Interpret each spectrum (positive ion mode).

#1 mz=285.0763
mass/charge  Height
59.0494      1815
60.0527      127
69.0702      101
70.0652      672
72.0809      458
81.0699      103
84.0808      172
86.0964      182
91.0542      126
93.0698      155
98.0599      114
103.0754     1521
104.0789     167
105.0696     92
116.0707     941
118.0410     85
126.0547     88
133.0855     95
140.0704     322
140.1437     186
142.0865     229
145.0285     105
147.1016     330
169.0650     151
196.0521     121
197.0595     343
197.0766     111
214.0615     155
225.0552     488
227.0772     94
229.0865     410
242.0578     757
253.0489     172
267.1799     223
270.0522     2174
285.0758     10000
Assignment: Precursor loses C2H4O2 to 225.0552. Low-mass fragments fit 147.1016 C7H15O3+, 142.0865 C7H12NO2+, 140.0704 C7H10NO2+, 116.0707 C5H10NO2+, 103.0754 C5H11O2+, 98.0599 C5H8NO+, 91.0542 C7H7+, 86.0964 C5H12N+, 84.0808 C5H10N+, 72.0809 C4H10N+, 70.0652 C4H8N+, 59.0494 C3H7O+. No formula scored well. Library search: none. RT = 253 s

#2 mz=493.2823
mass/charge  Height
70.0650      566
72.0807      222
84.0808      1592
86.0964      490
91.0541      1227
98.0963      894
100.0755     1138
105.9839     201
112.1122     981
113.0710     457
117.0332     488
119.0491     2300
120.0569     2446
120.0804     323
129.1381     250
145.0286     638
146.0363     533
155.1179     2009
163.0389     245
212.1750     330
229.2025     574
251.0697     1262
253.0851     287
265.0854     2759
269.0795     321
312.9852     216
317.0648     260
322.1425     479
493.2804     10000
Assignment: Likely formula C28H36N4O4 ([M+H]+, ion C28H37N4O4+). RT = 254 s.
Peak formulas, by exact mass: 70.0650 = C4H8N+; 72.0807 = C4H10N+; 84.0808 = C5H10N+; 86.0964 = C5H12N+; 91.0541 = C7H7+; 98.0963 = C6H12N+; 100.0755 = C5H10NO+; 112.1122 = C7H14N+; 113.0710 = C5H9N2O+; 117.0332 = C8H5O+; 119.0491 = C8H7O+; 120.0569 = C8H8O+•; 120.0804 = C8H10N+; 129.1381 = C7H17N2+; 145.0286 = C9H5O2+; 146.0363 = C9H6O2+•; 155.1179 = C8H15N2O+; 163.0389 = C9H7O3+; 212.1750 = C11H22N3O+; 229.2025 = C11H25N4O+; 251.0697 = C16H11O3+; 253.0851 = C16H13O3+; 265.0854 = C17H13O3+; 269.0795 = C14H11N3O3+•; 322.1425 = C18H18N4O2+•; 493.2804 = precursor
Ranked candidates for C28H36N4O4 [M+H]+: O=C1C2c3cc(ccc3OC2c2ccc(O)cc2)C2CC(O)=NCCCN1CCCCNCCCN2: 0.24; O=C1CC2NCCCNCCCCN(CCCN1)C(=O)C=Cc1ccc(O)c(c1)Oc1ccc2cc1: 0.20; O=C1CC2NCCCNCCCCN(CCCN1)C(=O)C1c3c(cccc32)OC1c1ccc(O)cc1: 0.06; O=C1CC2NCCCCNCCCN(CCCN1)C(=O)C1c3cc2ccc3OC1c1ccc(O)cc1: 0.03; not listed: 0.47

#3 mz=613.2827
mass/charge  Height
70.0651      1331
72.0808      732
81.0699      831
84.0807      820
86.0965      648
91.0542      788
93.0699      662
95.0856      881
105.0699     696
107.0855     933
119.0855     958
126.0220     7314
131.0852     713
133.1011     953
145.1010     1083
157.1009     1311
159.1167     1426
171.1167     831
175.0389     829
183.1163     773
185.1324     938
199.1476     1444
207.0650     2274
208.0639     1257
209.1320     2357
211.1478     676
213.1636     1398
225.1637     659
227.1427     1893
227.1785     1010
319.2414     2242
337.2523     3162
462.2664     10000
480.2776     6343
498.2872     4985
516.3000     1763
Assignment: [M+NH4]+ of C26H45NO10S2; a weak lead is 3-Sulfocholyltaurine, CC(CCC(=O)NCCS(=O)(=O)O)C1CCC2C3C(O)CC4CC(OS(=O)(=O)O)CCC4(C)C3CC(O)C12C or something close to it. Class: Steroids and steroid derivatives. RT = 254 s.
Peak formulas, by exact mass: 70.0651 = C4H8N+; 72.0808 = C4H10N+; 81.0699 = C6H9+; 84.0807 = C5H10N+; 86.0965 = C5H12N+; 91.0542 = C7H7+; 93.0699 = C7H9+; 95.0856 = C7H11+; 105.0699 = C8H9+; 107.0855 = C8H11+; 119.0855 = C9H11+; 126.0220 = C2H8NO3S+; 131.0852 = C10H11+; 133.1011 = C10H13+; 145.1010 = C11H13+; 157.1009 = C12H13+; 159.1167 = C12H15+; 171.1167 = C13H15+; 175.0389 = C10H7O3+; 183.1163 = C14H15+; 185.1324 = C14H17+; 199.1476 = C15H19+; 207.0650 = C11H11O4+; 208.0639 = C7H14NO4S+; 211.1478 = C16H19+; 213.1636 = C16H21+; 225.1637 = C17H21+; 227.1427 = C16H19O+; 227.1785 = C17H23+; 516.3000 = C26H46NO7S+ (H3NO3S lost)
Ranked candidates for C26H45NO10S2 [M+NH4]+: 3-Sulfocholyltaurine, CC(CCC(=O)NCCS(=O)(=O)O)C1CCC2C3C(O)CC4CC(OS(=O)(=O)O)CCC4(C)C3CC(O)C12C: 0.26; CC(CCC(=O)NCCS(=O)(=O)O)C1CCC2C3C(OS(=O)(=O)O)CC4CC(O)CCC4(C)C3CC(O)C12C: 0.16; not listed: 0.58

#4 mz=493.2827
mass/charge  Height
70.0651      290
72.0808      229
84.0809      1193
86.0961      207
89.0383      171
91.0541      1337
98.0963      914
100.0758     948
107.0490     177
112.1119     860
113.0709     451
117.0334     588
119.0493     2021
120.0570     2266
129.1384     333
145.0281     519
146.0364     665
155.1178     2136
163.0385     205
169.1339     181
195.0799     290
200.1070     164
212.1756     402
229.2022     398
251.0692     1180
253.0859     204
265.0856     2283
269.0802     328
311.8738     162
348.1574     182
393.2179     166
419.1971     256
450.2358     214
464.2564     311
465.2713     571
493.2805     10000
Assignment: Likely formula C28H36N4O4 ([M+H]+, ion C28H37N4O4+). RT = 257 s.
Peak formulas, by exact mass: 70.0651 = C4H8N+; 72.0808 = C4H10N+; 84.0809 = C5H10N+; 86.0961 = C5H12N+; 89.0383 = C7H5+; 91.0541 = C7H7+; 98.0963 = C6H12N+; 100.0758 = C5H10NO+; 107.0490 = C7H7O+; 112.1119 = C7H14N+; 113.0709 = C5H9N2O+; 117.0334 = C8H5O+; 119.0493 = C8H7O+; 120.0570 = C8H8O+•; 129.1384 = C7H17N2+; 145.0281 = C9H5O2+; 146.0364 = C9H6O2+•; 155.1178 = C8H15N2O+; 163.0385 = C9H7O3+; 169.1339 = C9H17N2O+; 195.0799 = C14H11O+; 200.1070 = C13H14NO+; 212.1756 = C11H22N3O+; 229.2022 = C11H25N4O+; 251.0692 = C14H9N3O2+•; 253.0859 = C16H13O3+; 265.0856 = C17H13O3+; 269.0802 = C16H13O4+; 393.2179 = C24H29N2O3+; 419.1971 = C25H27N2O4+ (C3H10N2 lost); 493.2805 = precursor
Ranked candidates for C28H36N4O4 [M+H]+: O=C1C2c3cc(ccc3OC2c2ccc(O)cc2)C2CC(O)=NCCCN1CCCCNCCCN2: 0.24; O=C1CC2NCCCNCCCCN(CCCN1)C(=O)C=Cc1ccc(O)c(c1)Oc1ccc2cc1: 0.20; O=C1CC2NCCCNCCCCN(CCCN1)C(=O)C1c3c(cccc32)OC1c1ccc(O)cc1: 0.06; O=C1CC2NCCCCNCCCN(CCCN1)C(=O)C1c3cc2ccc3OC1c1ccc(O)cc1: 0.03; not listed: 0.47

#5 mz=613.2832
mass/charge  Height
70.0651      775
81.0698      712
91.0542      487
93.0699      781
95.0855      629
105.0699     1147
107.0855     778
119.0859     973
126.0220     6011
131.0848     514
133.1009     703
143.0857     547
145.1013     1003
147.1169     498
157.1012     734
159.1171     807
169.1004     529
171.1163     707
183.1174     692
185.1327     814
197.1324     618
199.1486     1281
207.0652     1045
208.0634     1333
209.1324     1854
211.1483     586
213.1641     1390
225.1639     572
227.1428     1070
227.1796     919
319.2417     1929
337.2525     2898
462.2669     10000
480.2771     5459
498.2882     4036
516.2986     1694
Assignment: Ion formula C26H49N2O10S2+; adduct and structure open. Class: Steroids and steroid derivatives. RT = 258 s.
Peak formulas, by exact mass: 70.0651 = C4H8N+; 81.0698 = C6H9+; 91.0542 = C7H7+; 93.0699 = C7H9+; 95.0855 = C7H11+; 105.0699 = C8H9+; 107.0855 = C8H11+; 119.0859 = C9H11+; 126.0220 = C2H8NO3S+; 131.0848 = C10H11+; 133.1009 = C10H13+; 143.0857 = C11H11+; 145.1013 = C11H13+; 147.1169 = C11H15+; 157.1012 = C12H13+; 159.1171 = C12H15+; 169.1004 = C13H13+; 171.1163 = C13H15+; 183.1174 = C14H15+; 185.1327 = C14H17+; 197.1324 = C15H17+; 199.1486 = C15H19+; 207.0652 = C11H11O4+; 208.0634 = C7H14NO4S+; 211.1483 = C16H19+; 213.1641 = C16H21+; 225.1639 = C17H21+; 227.1428 = C16H19O+; 227.1796 = C17H23+; 516.2986 = C26H46NO7S+ (H3NO3S lost)

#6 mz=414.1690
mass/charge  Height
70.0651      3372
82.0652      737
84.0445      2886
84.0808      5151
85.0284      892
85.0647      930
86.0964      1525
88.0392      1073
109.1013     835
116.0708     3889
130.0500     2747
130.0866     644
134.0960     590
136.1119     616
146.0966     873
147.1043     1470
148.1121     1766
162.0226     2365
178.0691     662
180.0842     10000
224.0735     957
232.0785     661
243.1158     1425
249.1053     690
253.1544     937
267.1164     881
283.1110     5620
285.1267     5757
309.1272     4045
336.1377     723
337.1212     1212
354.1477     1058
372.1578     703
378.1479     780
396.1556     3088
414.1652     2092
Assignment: Precursor loses C2H4O2 to 354.1477, C5H7NO3 to 285.1267. Low-mass fragments fit 148.1121 C10H14N+, 146.0966 C10H12N+, 136.1119 C9H14N+, 134.0960 C9H12N+, 130.0866 C6H12NO2+, 130.0500 C5H8NO3+, 116.0708 C5H10NO2+, 109.1013 C8H13+, 88.0392 C3H6NO2+, 86.0964 C5H12N+, 85.0647 C5H9O+, 85.0284 C4H5O2+, 84.0808 C5H10N+, 84.0445 C4H6NO+, 82.0652 C5H8N+, 70.0651 C4H8N+. Candidate ion formulas, none certain: C18H28N3O6S+ (95% of fragment height). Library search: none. RT = 260 s

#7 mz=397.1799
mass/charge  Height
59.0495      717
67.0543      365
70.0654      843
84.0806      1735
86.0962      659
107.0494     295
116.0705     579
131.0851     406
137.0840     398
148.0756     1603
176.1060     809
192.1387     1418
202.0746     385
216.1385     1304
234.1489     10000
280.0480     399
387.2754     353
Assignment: Tentative composition C19H29N2O5S+. RT = 260 s.
Peak formulas, by exact mass: 59.0495 = C3H7O+; 70.0654 = C4H8N+; 84.0806 = C5H10N+; 86.0962 = C5H12N+; 116.0705 = C5H10NO2+; 131.0851 = C10H11+; 148.0756 = C9H10NO+; 192.1387 = C12H18NO+; 216.1385 = C14H18NO+; 234.1489 = C14H20NO2+

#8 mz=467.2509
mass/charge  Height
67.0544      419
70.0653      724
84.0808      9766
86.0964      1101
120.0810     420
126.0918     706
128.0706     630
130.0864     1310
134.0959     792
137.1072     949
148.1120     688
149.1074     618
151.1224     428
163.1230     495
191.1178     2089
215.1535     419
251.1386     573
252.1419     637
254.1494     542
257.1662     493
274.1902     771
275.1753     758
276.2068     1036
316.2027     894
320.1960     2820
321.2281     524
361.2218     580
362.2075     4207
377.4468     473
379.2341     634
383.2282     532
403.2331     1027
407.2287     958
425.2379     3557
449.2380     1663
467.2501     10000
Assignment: Tentative composition C22H35N4O7+. Class: Carboxylic acids and derivatives. RT = 260 s.
Peak formulas, by exact mass: 67.0544 = C5H7+; 70.0653 = C4H8N+; 84.0808 = C5H10N+; 86.0964 = C5H12N+; 120.0810 = C8H10N+; 126.0918 = C7H12NO+; 128.0706 = C6H10NO2+; 130.0864 = C6H12NO2+; 134.0959 = C9H12N+; 137.1072 = C8H13N2+; 148.1120 = C10H14N+; 149.1074 = C9H13N2+; 151.1224 = C9H15N2+; 163.1230 = C10H15N2+; 191.1178 = C11H15N2O+; 215.1535 = C14H19N2+; 251.1386 = C13H19N2O3+; 254.1494 = C12H20N3O3+; 275.1753 = C16H23N2O2+; 276.2068 = C16H26N3O+; 316.2027 = C18H26N3O2+; 320.1960 = C17H26N3O3+; 361.2218 = C18H33O7+; 362.2075 = C19H28N3O4+; 379.2341 = C19H31N4O4+ (C3H4O3 lost); 383.2282 = C18H31N4O5+ (C4H4O2 lost); 403.2331 = C21H31N4O4+ (CH2O2 + H2O lost); 407.2287 = C20H31N4O5+ (C2H4O2 lost); 425.2379 = C20H33N4O6+ (C2H2O lost); 449.2380 = C22H33N4O6+ (H2O lost); 467.2501 = precursor

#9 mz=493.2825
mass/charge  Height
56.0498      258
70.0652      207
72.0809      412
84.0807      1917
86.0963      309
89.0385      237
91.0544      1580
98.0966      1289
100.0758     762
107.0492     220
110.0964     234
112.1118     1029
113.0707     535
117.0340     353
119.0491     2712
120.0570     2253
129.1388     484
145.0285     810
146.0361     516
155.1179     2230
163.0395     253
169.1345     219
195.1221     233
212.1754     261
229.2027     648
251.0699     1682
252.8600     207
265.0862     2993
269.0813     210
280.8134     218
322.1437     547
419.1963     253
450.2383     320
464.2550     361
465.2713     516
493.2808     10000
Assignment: Likely formula C28H36N4O4 ([M+H]+, ion C28H37N4O4+). RT = 261 s.
Peak formulas, by exact mass: 56.0498 = C3H6N+; 70.0652 = C4H8N+; 72.0809 = C4H10N+; 84.0807 = C5H10N+; 86.0963 = C5H12N+; 89.0385 = C7H5+; 91.0544 = C7H7+; 98.0966 = C6H12N+; 100.0758 = C5H10NO+; 107.0492 = C7H7O+; 110.0964 = C7H12N+; 112.1118 = C7H14N+; 113.0707 = C5H9N2O+; 117.0340 = C8H5O+; 119.0491 = C8H7O+; 120.0570 = C8H8O+•; 129.1388 = C7H17N2+; 145.0285 = C9H5O2+; 146.0361 = C9H6O2+•; 155.1179 = C8H15N2O+; 163.0395 = C9H7O3+; 169.1345 = C9H17N2O+; 212.1754 = C11H22N3O+; 229.2027 = C11H25N4O+; 251.0699 = C16H11O3+; 265.0862 = C17H13O3+; 322.1437 = C20H20NO3+; 419.1963 = C25H27N2O4+ (C3H10N2 lost); 450.2383 = C26H32N3O4+ (C2H5N lost); 464.2550 = C27H34N3O4+ (CH3N lost); 493.2808 = precursor
Ranked candidates for C28H36N4O4 [M+H]+: O=C1C2c3cc(ccc3OC2c2ccc(O)cc2)C2CC(O)=NCCCN1CCCCNCCCN2: 0.24; O=C1CC2NCCCNCCCCN(CCCN1)C(=O)C=Cc1ccc(O)c(c1)Oc1ccc2cc1: 0.20; O=C1CC2NCCCNCCCCN(CCCN1)C(=O)C1c3c(cccc32)OC1c1ccc(O)cc1: 0.06; O=C1CC2NCCCCNCCCN(CCCN1)C(=O)C1c3cc2ccc3OC1c1ccc(O)cc1: 0.03; not listed: 0.47

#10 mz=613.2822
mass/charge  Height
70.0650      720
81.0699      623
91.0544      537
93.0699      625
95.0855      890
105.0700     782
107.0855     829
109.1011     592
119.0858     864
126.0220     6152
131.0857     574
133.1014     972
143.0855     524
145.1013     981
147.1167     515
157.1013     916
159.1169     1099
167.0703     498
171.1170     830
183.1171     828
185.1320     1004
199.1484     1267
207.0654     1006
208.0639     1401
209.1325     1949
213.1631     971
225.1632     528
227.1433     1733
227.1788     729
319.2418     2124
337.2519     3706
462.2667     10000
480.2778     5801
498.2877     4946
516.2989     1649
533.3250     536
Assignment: Ion formula C26H49N2O10S2+; adduct and structure open. Class: Steroids and steroid derivatives. RT = 262 s.
Peak formulas, by exact mass: 70.0650 = C4H8N+; 81.0699 = C6H9+; 91.0544 = C7H7+; 93.0699 = C7H9+; 95.0855 = C7H11+; 105.0700 = C8H9+; 107.0855 = C8H11+; 109.1011 = C8H13+; 119.0858 = C9H11+; 126.0220 = C2H8NO3S+; 131.0857 = C10H11+; 133.1014 = C10H13+; 143.0855 = C11H11+; 145.1013 = C11H13+; 147.1167 = C11H15+; 157.1013 = C12H13+; 159.1169 = C12H15+; 167.0703 = C9H11O3+; 171.1170 = C13H15+; 183.1171 = C14H15+; 185.1320 = C14H17+; 199.1484 = C15H19+; 207.0654 = C11H11O4+; 208.0639 = C7H14NO4S+; 213.1631 = C16H21+; 225.1632 = C17H21+; 227.1433 = C16H19O+; 227.1788 = C17H23+; 516.2989 = C26H46NO7S+ (H3NO3S lost); 533.3250 = C26H49N2O7S+ (SO3 lost)

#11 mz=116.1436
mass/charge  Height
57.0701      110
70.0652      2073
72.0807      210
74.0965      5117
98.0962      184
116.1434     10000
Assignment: Likely formula C7H17N ([M+H]+, ion C7H18N+). Class: Organonitrogen compounds. RT = 262 s.
Peak formulas, by exact mass: 72.0807 = C4H10N+ (C3H8 lost); 74.0965 = C4H12N+ (C3H6 lost); 116.1434 = precursor
Ranked candidates for C7H17N [M+H]+: Butylisopropylamine, CCCCNC(C)C: 0.17; methanidyl(dipropyl)azanium, [CH2-][NH+](CCC)CCC: 0.03; not listed: 0.80

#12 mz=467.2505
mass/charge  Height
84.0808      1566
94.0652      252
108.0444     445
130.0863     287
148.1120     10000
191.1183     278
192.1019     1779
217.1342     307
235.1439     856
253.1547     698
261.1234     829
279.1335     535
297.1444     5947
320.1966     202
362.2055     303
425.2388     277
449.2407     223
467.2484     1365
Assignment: Tentative composition C22H35N4O7+. Class: Carboxylic acids and derivatives. RT = 263 s.
Peak formulas, by exact mass: 84.0808 = C5H10N+; 108.0444 = C6H6NO+; 148.1120 = C10H14N+; 192.1019 = C11H14NO2+; 235.1439 = C13H19N2O2+; 253.1547 = C13H21N2O3+; 261.1234 = C14H17N2O3+; 279.1335 = C14H19N2O4+; 297.1444 = C14H21N2O5+; 467.2484 = precursor

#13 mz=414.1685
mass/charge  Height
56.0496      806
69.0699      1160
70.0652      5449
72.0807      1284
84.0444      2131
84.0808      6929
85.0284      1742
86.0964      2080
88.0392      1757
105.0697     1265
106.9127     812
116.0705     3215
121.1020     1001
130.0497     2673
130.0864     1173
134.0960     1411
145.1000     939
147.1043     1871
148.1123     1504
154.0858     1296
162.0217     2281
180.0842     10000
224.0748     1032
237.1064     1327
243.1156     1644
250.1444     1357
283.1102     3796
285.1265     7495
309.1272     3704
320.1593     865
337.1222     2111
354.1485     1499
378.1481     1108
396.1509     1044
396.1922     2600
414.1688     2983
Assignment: Precursor loses 2 H2O to 378.1481, C5H7NO3 to 285.1265. Low-mass fragments fit 148.1123 C10H14N+, 134.0960 C9H12N+, 130.0864 C6H12NO2+, 130.0497 C5H8NO3+, 116.0705 C5H10NO2+, 105.0697 C8H9+, 88.0392 C3H6NO2+, 86.0964 C5H12N+, 85.0284 C4H5O2+, 84.0808 C5H10N+, 84.0444 C4H6NO+, 72.0807 C4H10N+, 70.0652 C4H8N+, 69.0699 C5H9+, 56.0496 C3H6N+. No formula scored well. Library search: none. RT = 263 s

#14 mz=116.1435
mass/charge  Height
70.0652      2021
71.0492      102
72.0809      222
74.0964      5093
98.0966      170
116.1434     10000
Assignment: Likely formula C7H17N ([M+H]+, ion C7H18N+). Class: Organonitrogen compounds. RT = 266 s.
Peak formulas, by exact mass: 72.0809 = C4H10N+ (C3H8 lost); 74.0964 = C4H12N+ (C3H6 lost); 116.1434 = precursor

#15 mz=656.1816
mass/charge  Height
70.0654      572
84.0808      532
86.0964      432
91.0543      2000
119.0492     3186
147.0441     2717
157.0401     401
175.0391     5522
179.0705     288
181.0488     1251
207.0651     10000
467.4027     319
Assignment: Likely formula C28H30O17 ([M+NH4]+, ion C28H34NO17+). Class: Organooxygen compounds. RT = 266 s.
Peak formulas, by exact mass: 91.0543 = C7H7+; 119.0492 = C8H7O+; 147.0441 = C9H7O2+; 175.0391 = C10H7O3+; 181.0488 = C9H9O4+; 207.0651 = C11H11O4+

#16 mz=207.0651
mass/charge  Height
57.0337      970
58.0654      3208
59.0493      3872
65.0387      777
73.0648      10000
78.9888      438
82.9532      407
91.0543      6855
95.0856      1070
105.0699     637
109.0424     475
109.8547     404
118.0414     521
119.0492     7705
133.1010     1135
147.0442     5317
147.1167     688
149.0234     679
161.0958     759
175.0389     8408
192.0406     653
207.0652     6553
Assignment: Tentatively Sinapic acid, COc1cc(C=CC(=O)O)cc(OC)c1O (C11H12O5, [M+H-H2O]+). RT = 267 s.
Peak formulas, by exact mass: 57.0337 = C3H5O+; 59.0493 = C3H7O+; 65.0387 = C5H5+; 91.0543 = C7H7+; 105.0699 = C8H9+; 119.0492 = C8H7O+ (C3H4O3 lost); 147.0442 = C9H7O2+ (C2H4O2 lost); 149.0234 = C8H5O3+ (C3H6O lost); 175.0389 = C10H7O3+ (CH4O lost); 207.0652 = precursor
Ranked candidates for C11H12O5 [M+H-H2O]+: Sinapic acid, COc1cc(C=CC(=O)O)cc(OC)c1O: 0.58; 3-(3,4-dihydroxy-5-methoxyphenyl)-2-methylprop-2-enoic acid, COc1cc(C=C(C)C(=O)O)cc(O)c1O: 0.09; 3-(3-hydroxy-4,5-dimethoxyphenyl)prop-2-enoic acid, COc1cc(C=CC(=O)O)cc(O)c1OC: 0.03; not listed: 0.30

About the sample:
Organism: Mus musculus
Acquired on: Q Exactive
Sample: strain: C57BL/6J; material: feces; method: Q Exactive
Project: Hyperglycemic Gut Antibiotic Resilience
